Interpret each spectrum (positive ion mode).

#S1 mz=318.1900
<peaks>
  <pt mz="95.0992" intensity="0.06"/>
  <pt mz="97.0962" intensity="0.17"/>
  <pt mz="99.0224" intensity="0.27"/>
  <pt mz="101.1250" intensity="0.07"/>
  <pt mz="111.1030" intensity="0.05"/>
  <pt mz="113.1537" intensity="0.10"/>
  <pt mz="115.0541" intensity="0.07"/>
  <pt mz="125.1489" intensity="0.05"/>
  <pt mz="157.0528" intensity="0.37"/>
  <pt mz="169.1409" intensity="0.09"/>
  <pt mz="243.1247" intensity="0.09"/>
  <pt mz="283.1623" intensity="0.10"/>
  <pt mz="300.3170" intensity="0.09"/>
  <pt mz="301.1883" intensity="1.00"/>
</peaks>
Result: The ion is C15H28NO6+. A better scan would help confirm this. (p = 0.97). Elutes at 155 s.
Peak assignments: 157.0528 C10H7NO+•; 115.0541 C9H7+

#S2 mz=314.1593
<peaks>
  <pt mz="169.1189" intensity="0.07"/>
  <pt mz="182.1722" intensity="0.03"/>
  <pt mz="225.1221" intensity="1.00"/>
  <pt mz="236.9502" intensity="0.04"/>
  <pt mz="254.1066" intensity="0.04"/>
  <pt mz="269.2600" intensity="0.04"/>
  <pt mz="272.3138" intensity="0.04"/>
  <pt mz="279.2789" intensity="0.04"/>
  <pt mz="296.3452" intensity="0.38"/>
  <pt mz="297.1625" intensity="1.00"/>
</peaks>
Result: Best ion formula, uncertain: C15H24NO6+. A better scan would help confirm this. Some main peaks are unassigned, so the spectrum may be mixed. Elutes at 222 s.

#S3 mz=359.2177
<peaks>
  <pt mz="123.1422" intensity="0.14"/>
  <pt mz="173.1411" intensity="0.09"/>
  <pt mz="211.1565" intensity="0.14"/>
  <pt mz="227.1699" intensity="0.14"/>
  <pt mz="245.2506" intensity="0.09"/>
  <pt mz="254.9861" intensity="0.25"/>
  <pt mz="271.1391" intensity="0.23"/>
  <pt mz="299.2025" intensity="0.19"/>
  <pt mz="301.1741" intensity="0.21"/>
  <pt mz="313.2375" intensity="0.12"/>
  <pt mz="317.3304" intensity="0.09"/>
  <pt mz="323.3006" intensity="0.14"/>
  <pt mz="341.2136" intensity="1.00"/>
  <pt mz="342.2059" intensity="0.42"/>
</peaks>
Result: Best ion formula, uncertain: C17H31N2O6+. This ion alone may not settle the call. Some main peaks are unassigned, so the spectrum may be mixed. Elutes at 239 s.

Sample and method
Species: Homo sapiens
Mass spectrometer: LTQ Orbitrap Velos
Preparation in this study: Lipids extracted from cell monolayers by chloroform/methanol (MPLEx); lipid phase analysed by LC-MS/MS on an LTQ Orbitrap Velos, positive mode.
Time: 48 h
Treatment: Ebola virus infection
Method: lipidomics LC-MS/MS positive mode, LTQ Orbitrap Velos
Material: hepatocarcinoma cell line cells
Extract: chloroform/methanol lipid phase (MPLEx)
Dataset: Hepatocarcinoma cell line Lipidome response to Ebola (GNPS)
